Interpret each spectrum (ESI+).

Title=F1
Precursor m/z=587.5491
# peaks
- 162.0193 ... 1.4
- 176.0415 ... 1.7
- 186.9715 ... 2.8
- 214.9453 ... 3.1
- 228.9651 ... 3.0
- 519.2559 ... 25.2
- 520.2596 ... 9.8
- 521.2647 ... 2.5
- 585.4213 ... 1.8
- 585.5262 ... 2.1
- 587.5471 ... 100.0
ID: Likely inorganic or metal-containing ion. This scan alone may not settle the call. Confidence 0.77. Retention time: 418 s.

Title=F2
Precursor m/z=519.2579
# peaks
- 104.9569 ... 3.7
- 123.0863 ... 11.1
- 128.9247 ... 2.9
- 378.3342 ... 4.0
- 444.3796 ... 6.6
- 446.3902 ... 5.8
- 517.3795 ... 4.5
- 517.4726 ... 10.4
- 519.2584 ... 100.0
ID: Ion formula probably C27H34F3N4O3+. This scan alone may not settle the call. Retention time: 383 s.

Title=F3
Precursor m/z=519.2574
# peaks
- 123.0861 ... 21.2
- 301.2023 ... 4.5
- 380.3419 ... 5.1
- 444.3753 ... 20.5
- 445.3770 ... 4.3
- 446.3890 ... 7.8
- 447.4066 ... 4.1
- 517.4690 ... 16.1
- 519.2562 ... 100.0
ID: Ion formula probably C27H34F3N4O3+. This scan alone may not settle the call. Retention time: 382 s.

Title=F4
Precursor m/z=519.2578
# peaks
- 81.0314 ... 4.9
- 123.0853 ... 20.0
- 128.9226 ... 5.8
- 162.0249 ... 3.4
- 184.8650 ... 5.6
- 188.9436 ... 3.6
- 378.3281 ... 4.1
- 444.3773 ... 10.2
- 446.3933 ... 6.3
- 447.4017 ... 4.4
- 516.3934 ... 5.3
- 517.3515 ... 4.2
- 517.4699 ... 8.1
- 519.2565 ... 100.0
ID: Ion formula probably C27H34F3N4O3+. This scan alone may not settle the call. Retention time: 378 s.

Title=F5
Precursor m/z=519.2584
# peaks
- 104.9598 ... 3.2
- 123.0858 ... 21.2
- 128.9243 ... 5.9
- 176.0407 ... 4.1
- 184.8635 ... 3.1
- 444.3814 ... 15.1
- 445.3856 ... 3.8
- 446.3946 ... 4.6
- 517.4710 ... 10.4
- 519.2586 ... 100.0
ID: Ion formula probably C27H34F3N4O3+. This scan alone may not settle the call. Retention time: 380 s.

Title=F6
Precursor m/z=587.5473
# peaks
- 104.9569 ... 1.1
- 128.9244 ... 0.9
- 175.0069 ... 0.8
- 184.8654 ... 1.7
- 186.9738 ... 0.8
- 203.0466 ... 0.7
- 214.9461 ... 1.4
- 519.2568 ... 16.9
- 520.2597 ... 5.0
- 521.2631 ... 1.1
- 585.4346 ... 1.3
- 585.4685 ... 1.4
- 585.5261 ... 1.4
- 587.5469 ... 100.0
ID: Likely inorganic or metal-containing ion. This scan alone may not settle the call. Confidence 0.78. Retention time: 422 s.

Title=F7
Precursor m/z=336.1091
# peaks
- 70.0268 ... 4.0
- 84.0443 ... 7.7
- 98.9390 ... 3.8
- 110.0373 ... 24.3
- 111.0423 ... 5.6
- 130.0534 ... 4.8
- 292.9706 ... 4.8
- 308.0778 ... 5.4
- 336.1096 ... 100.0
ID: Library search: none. Formula: undetermined. Precursor loses C2H4 to 308.0778. Small ions: 84.0443 C4H6NO+. Commonly read as 84.0443 (glutamate or glutamine fragment), though other structures fit. Retention time: 299 s.

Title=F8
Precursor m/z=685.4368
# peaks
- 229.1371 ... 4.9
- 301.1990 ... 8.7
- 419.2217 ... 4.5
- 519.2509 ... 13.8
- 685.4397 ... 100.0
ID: Ion formula probably C42H63NaO4P+. This ion alone may not settle the call. Retention time: 374 s.

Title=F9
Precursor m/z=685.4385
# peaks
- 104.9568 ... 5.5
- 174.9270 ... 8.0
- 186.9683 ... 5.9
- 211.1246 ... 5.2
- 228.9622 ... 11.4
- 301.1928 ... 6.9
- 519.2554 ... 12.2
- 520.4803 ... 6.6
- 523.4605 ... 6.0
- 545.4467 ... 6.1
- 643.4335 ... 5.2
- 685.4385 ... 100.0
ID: Ion formula probably C42H63NaO4P+. This ion alone may not settle the call. Retention time: 375 s.

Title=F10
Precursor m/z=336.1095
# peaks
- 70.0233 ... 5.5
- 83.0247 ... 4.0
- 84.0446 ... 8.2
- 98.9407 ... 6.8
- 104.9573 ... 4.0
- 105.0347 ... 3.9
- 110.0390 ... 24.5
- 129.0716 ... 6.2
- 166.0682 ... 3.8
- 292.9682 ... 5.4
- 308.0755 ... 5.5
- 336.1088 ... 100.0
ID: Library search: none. Formula: undetermined. Small ions: 84.0446 C4H6NO+, 83.0247 C3H3N2O+. Commonly read as 84.0446 (glutamate or glutamine fragment), though other structures fit. Retention time: 301 s.

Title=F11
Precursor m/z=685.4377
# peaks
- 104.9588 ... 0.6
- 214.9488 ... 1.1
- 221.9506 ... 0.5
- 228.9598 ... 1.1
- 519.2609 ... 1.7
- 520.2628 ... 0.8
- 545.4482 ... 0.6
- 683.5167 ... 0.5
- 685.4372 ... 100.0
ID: Ion formula probably C42H63NaO4P+. This ion alone may not settle the call. Retention time: 434 s.

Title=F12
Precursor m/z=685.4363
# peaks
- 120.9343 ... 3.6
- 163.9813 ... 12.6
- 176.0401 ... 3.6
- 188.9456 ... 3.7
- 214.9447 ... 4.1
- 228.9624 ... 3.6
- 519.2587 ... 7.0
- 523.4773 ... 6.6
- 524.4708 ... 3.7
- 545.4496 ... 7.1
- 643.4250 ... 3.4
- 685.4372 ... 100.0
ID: Ion formula probably C42H63NaO4P+. This ion alone may not settle the call. Retention time: 383 s.

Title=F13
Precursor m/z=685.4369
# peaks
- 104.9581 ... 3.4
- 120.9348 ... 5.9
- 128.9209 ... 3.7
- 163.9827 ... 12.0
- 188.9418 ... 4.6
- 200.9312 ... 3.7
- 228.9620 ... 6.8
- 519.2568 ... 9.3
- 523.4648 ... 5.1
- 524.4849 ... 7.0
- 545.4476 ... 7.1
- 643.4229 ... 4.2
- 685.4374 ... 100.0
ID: Ion formula C42H63NaO4P+; adduct and structure open. This ion alone may not settle the call. Retention time: 382 s.

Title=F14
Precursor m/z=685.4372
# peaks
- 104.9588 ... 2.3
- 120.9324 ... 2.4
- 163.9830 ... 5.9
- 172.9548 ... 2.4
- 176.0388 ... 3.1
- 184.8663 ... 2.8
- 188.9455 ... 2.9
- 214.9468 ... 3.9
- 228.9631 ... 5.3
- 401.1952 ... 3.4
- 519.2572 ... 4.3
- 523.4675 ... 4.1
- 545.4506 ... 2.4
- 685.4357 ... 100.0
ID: Ion formula C42H63NaO4P+; adduct and structure open. This ion alone may not settle the call. Retention time: 388 s.

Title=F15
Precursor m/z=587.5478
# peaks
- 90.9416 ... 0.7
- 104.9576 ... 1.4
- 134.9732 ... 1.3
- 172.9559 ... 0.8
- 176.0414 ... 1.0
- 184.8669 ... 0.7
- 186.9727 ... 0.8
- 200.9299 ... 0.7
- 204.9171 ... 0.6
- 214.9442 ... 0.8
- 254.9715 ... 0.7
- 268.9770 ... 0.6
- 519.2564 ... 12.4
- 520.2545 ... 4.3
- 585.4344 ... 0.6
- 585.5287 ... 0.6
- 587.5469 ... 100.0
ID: Likely inorganic or metal-containing ion. This scan alone may not settle the call. Confidence 0.78. Retention time: 424 s.

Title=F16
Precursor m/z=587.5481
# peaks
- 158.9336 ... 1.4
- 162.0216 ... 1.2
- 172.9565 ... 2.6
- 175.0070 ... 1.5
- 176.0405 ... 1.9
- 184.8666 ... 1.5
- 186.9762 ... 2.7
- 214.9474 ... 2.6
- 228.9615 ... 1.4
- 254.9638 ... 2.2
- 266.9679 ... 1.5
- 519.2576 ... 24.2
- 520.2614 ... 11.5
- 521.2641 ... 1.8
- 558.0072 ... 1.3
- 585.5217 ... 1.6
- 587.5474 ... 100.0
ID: Likely inorganic or metal-containing ion. This scan alone may not settle the call. Confidence 0.78. Retention time: 419 s.

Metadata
Instrument: impact HD
Preparation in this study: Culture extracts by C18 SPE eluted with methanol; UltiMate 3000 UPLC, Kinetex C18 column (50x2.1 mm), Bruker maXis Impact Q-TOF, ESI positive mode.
Run type: pooled QC
Dataset: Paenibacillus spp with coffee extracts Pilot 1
